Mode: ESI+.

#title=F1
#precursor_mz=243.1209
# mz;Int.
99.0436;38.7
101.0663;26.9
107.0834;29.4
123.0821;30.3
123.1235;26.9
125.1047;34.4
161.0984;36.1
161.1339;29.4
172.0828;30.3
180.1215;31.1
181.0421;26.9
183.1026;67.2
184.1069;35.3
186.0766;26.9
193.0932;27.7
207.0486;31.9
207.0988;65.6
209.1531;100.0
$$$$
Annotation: Precursor loses 2 H2O to 207.0988. Eluted at 2.8 min.

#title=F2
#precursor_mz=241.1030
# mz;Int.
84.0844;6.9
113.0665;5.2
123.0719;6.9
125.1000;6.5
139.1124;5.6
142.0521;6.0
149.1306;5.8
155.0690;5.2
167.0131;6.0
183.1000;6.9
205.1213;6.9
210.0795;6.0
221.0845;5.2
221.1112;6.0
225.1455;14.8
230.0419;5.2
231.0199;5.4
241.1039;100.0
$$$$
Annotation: Tentative composition C10H18NaO5+. This ion alone may not settle the call. Eluted at 2.9 min.

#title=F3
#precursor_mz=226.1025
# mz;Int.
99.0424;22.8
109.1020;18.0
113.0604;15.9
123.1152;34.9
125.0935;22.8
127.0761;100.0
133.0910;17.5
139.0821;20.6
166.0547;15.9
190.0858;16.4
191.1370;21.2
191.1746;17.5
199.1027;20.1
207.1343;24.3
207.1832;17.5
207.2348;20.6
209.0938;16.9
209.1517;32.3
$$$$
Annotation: Tentative composition C9H17NNaO4+. This ion alone may not settle the call. Eluted at 2.6 min.

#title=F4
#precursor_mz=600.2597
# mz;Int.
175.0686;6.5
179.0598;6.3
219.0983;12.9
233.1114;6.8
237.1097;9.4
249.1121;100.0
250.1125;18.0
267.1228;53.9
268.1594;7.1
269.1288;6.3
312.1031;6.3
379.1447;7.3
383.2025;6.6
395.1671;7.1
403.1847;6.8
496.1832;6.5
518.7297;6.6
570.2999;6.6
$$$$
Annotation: Likely Lyoniresinol 9'-glucoside, COc1cc(C2c3c(cc(OC)c(O)c3OC)CC(CO)C2COC2OC(CO)C(O)C(O)C2O)cc(OC)c1O or a close isomer (C28H38O13, [M+NH4]+). Likely class: Lignan glycosides. Eluted at 2.7 min.
Assigned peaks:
- 237.1097 C13H17O4+
- 249.1121 C14H17O4+
- 267.1228 C14H19O5+
- 312.1031 C21H14NO2+
- 379.1447 C12H27O13+
- 383.2025 C20H31O7+
- 395.1671 C20H27O8+
- 496.1832 C23H30NO11+
Possible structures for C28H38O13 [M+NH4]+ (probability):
- 26% Lyoniresinol 9'-glucoside, COc1cc(C2c3c(cc(OC)c(O)c3OC)CC(CO)C2COC2OC(CO)C(O)C(O)C2O)cc(OC)c1O
- 15% Lyoniresinol 9-glucoside, COc1cc(C2c3c(cc(OC)c(O)c3OC)CC(COC3OC(CO)C(O)C(O)C3O)C2CO)cc(OC)c1O
- 7% COc1cc(C2c3c(cc(OC)c(OC)c3O)CC(COC3OC(CO)C(O)C(O)C3O)C2CO)cc(O)c1OC
- 52% something else

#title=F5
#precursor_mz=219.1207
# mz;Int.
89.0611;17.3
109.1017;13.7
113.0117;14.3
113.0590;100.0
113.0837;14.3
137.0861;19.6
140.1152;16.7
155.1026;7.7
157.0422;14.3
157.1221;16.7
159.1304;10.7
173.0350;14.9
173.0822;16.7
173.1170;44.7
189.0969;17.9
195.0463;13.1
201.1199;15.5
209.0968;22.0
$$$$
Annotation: Ion C10H19O5+, likely [M+H]+ of C10H18O5; structure open. This scan alone may not settle the call. Eluted at 2.9 min.
Assigned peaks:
- 89.0611 C4H9O2+
- 109.1017 C8H13+
- 113.0590 C6H9O2+
- 157.1221 C9H17O2+ (loss of CH2O3)
- 173.0822 C8H13O4+ (loss of C2H6O)
- 173.1170 C9H17O3+ (loss of CH2O2)

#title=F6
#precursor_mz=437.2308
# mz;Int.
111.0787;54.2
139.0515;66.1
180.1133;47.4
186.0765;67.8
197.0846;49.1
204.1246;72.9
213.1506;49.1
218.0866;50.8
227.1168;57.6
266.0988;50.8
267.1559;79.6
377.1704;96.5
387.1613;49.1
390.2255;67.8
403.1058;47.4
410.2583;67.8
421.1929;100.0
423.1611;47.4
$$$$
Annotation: Tentative composition C18H38NaO10+. This ion alone may not settle the call. Eluted at 2.6 min.

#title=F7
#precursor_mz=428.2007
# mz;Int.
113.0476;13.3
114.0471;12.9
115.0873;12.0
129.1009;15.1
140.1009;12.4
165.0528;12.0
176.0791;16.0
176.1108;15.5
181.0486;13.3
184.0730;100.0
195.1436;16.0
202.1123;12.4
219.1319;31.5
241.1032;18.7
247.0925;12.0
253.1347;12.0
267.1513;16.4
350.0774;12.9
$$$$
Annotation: Tentatively the lipid LPC 9:1;O2 (C17H34NO9P, [M+H]+). This scan alone may not settle the call. Eluted at 2.6 min.
Assigned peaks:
- 165.0528 C9H9O3+
- 181.0486 C9H9O4+
- 184.0730 C5H15NO4P+
- 247.0925 C7H20O7P+

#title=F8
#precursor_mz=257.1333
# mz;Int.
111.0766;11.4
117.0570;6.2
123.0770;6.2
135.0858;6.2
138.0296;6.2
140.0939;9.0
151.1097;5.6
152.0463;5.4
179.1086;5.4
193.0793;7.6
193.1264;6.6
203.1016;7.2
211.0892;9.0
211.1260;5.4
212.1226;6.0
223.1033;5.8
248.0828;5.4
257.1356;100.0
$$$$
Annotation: Tentative composition C11H22NaO5+. This ion alone may not settle the call. Eluted at 2.7 min.

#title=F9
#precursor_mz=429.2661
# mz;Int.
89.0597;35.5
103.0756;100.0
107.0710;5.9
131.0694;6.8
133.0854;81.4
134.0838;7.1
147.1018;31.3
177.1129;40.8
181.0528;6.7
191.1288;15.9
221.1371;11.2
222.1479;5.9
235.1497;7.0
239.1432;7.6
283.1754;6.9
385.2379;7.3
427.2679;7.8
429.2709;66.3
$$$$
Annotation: [M+H]+ of C19H40O10, probably nonaethylene glycol monomethyl ether, COCCOCCOCCOCCOCCOCCOCCOCCOCCO. Likely class: Organooxygen compounds. Eluted at 2.9 min.
Assigned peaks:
- 89.0597 C4H9O2+
- 103.0756 C5H11O2+ (piece *CCOCCOC)
- 107.0710 C4H11O3+ (piece *OCCOCCO)
- 131.0694 C6H11O3+
- 133.0854 C6H13O3+
- 147.1018 C7H15O3+ (piece *CCOCCOCCOC)
- 177.1129 C8H17O4+
- 191.1288 C9H19O4+ (piece *CCOCCOCCOCCOC)
- 221.1371 C10H21O5+
- 235.1497 C18H19+
- 283.1754 C12H27O7+ (piece *OCCOCCOCCOCCOCCOCCO)
Possible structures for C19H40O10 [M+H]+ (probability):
- 72% nonaethylene glycol monomethyl ether, COCCOCCOCCOCCOCCOCCOCCOCCOCCO
- 28% something else

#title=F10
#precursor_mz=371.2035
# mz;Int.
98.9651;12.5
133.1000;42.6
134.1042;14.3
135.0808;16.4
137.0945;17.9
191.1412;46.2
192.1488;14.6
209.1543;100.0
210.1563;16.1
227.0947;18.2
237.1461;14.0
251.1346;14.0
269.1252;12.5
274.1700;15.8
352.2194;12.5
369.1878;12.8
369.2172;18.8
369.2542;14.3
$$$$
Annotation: Ion formula C19H31O7+; adduct and structure open. This scan alone may not settle the call. Eluted at 3.0 min.
Assigned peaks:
- 133.1000 C10H13+
- 135.0808 C9H11O+
- 137.0945 C9H13O+
- 191.1412 C13H19O+
- 209.1543 C13H21O2+
- 237.1461 C14H21O3+

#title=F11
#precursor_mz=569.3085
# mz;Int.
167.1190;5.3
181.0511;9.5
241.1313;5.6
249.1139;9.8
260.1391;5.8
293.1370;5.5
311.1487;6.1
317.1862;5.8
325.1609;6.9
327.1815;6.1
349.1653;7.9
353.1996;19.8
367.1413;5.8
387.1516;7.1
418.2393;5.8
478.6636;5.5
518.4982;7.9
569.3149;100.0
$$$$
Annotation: Tentative composition C24H50NaO13+. This ion alone may not settle the call. Eluted at 2.9 min.

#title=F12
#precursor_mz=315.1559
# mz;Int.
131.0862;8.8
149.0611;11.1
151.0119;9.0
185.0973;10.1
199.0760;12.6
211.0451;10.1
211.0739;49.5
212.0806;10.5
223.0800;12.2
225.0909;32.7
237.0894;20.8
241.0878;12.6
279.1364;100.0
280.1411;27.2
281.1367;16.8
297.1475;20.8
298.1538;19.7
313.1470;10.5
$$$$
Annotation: Tentative composition C19H23O4+. This scan alone may not settle the call. Eluted at 2.8 min.
Assigned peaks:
- 131.0862 C10H11+
- 149.0611 C9H9O2+
- 185.0973 C13H13O+
- 199.0760 C13H11O2+
- 211.0739 C14H11O2+
- 225.0909 C15H13O2+ (loss of C4H10O2)
- 237.0894 C16H13O2+ (loss of C3H10O2)
- 241.0878 C15H13O3+ (loss of C4H10O)
- 279.1364 C19H19O2+ (loss of 2 H2O)
- 297.1475 C19H21O3+ (loss of H2O)

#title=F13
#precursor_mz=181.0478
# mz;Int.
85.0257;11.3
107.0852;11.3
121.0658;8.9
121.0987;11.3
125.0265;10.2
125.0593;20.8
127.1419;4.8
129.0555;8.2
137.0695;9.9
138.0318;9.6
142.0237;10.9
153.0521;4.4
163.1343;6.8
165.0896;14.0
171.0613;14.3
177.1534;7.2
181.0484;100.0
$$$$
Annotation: Tentative composition C9H9O4+. This scan alone may not settle the call. Eluted at 2.9 min.

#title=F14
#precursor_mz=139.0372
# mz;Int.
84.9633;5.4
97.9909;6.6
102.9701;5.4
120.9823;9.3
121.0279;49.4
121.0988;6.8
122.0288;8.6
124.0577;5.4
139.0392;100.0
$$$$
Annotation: Ion C7H7O3+, likely [M+H]+ of C7H6O3; structure open. This scan alone may not settle the call. Eluted at 3.0 min.
Assigned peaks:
- 121.0279 C7H5O2+ (loss of H2O)
- 139.0392 C7H7O3+ (precursor)
Possible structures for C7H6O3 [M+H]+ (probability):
- 46% Salicylic acid, O=C(O)c1ccccc1O
- 8% 4-Hydroxybenzoic acid, O=C(O)c1ccc(O)cc1
- 46% something else

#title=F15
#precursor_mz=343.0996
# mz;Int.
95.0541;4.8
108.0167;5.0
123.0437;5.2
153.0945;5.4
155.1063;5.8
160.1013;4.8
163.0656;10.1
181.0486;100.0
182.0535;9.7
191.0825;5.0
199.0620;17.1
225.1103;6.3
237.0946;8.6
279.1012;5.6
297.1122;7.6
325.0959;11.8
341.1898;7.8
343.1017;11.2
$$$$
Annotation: Tentative composition C15H19O9+. This scan alone may not settle the call. Eluted at 2.9 min.
Assigned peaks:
- 123.0437 C7H7O2+
- 155.1063 C9H15O2+
- 181.0486 C9H9O4+
- 199.0620 C9H11O5+
- 225.1103 C12H17O4+
- 343.1017 C15H19O9+ (precursor)

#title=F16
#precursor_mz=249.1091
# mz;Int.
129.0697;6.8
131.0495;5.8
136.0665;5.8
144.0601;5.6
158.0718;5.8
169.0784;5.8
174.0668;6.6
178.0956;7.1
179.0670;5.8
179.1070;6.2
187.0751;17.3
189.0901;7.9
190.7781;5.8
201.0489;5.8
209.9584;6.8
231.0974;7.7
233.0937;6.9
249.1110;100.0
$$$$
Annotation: Ion formula C14H17O4+; adduct and structure open. This scan alone may not settle the call. Eluted at 2.9 min.

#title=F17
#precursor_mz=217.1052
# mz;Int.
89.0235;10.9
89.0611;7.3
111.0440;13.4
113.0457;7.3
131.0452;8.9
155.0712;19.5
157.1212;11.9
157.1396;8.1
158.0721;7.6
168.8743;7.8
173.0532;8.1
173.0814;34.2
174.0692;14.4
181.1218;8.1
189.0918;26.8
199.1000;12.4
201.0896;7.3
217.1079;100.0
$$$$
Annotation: Ion formula C10H17O5+; adduct and structure open. This scan alone may not settle the call. Eluted at 2.7 min.

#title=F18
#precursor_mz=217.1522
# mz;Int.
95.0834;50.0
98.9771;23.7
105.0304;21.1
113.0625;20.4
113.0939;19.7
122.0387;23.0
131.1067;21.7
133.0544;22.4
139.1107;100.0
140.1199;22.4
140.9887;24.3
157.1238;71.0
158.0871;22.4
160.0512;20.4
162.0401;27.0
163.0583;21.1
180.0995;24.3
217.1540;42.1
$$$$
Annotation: Tentative composition C10H21N2O3+. This scan alone may not settle the call. Much of the strong signal is not assigned to this ion. Eluted at 2.8 min.

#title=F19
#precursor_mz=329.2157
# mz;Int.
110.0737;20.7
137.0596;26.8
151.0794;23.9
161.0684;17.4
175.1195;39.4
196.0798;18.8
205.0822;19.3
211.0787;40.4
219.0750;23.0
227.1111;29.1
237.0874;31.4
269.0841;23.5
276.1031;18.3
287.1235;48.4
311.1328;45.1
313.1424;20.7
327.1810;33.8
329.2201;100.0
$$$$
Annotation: Tentative composition C15H29N4O4+. This scan alone may not settle the call. Much of the strong signal is not assigned to this ion. Eluted at 2.9 min.

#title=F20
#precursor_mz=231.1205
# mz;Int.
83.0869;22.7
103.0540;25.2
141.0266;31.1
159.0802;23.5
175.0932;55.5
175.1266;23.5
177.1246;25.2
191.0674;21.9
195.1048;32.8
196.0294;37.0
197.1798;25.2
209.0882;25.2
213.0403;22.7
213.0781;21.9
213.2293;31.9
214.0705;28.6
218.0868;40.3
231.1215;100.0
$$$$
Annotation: Tentative composition C11H19O5+. This scan alone may not settle the call. Much of the strong signal is not assigned to this ion. Eluted at 2.6 min.

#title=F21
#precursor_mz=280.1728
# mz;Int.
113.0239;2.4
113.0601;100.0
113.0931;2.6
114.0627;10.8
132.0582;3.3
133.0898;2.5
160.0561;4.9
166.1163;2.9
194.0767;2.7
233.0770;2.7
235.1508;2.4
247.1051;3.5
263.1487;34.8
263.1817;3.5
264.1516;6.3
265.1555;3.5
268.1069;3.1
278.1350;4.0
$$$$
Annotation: Tentative composition C12H26NO6+. This scan alone may not settle the call. Eluted at 3.0 min.
Assigned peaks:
- 113.0601 C6H9O2+
- 263.1487 C12H23O6+ (loss of NH3)

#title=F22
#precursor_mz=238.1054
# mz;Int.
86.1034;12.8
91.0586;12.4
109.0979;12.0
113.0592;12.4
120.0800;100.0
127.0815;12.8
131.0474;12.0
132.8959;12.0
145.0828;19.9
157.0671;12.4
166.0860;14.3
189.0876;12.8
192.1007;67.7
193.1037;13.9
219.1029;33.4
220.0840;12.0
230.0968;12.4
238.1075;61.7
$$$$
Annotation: [M+H]+ of C12H15NO4; a weak lead is N-lactoyl-phenylalanine, CC(O)C(=O)NC(Cc1ccccc1)C(=O)O or something close to it. Eluted at 2.8 min.

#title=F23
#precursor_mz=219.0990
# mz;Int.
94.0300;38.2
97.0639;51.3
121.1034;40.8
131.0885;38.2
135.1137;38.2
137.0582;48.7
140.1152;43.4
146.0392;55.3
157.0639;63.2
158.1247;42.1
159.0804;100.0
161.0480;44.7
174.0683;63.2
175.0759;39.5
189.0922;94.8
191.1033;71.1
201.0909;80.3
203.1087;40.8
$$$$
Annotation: Ion formula C13H15O3+; adduct and structure open. This scan alone may not settle the call. Eluted at 2.8 min.

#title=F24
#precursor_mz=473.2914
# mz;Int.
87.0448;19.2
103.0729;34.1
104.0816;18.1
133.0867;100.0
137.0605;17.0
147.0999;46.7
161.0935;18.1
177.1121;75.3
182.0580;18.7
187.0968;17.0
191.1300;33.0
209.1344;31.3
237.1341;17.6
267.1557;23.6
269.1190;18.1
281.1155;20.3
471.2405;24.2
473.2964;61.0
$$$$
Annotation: Ion C21H45O11+, likely [M+H]+ of C21H44O11; structure open. Likely class: Organooxygen compounds. This scan alone may not settle the call. Eluted at 3.0 min.
Assigned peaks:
- 87.0448 C4H7O2+
- 133.0867 C6H13O3+
- 137.0605 C8H9O2+
- 147.0999 C7H15O3+
- 177.1121 C8H17O4+
- 187.0968 C9H15O4+
- 191.1300 C9H19O4+
- 209.1344 C16H17+
- 237.1341 C10H21O6+
- 473.2964 C21H45O11+ (precursor)
Possible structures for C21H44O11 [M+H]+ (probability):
- 44% COCCOCCOCCOCCOCCOCCOCCOCCOCCOCCO
- 3% CC(CO)OCCOCCOCCOCCOCCOCCOCCOCCOCCO (in silico)
- 53% something else

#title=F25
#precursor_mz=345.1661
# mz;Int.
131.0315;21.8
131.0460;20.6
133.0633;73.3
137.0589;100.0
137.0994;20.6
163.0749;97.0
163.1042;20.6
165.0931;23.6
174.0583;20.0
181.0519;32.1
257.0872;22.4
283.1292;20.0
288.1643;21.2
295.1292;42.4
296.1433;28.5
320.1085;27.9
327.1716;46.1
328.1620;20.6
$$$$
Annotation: Tentative composition C20H25O5+. Much of the strong signal is not assigned to this ion. Eluted at 3.0 min.

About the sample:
Sample origin: Homo sapiens
MS platform: maXis
Method: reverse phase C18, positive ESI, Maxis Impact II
Time: Week 4
Clinical group: healthy
Material: skin swab, chest
Study: Lululemon clothes study
Tags: clothes, beauty
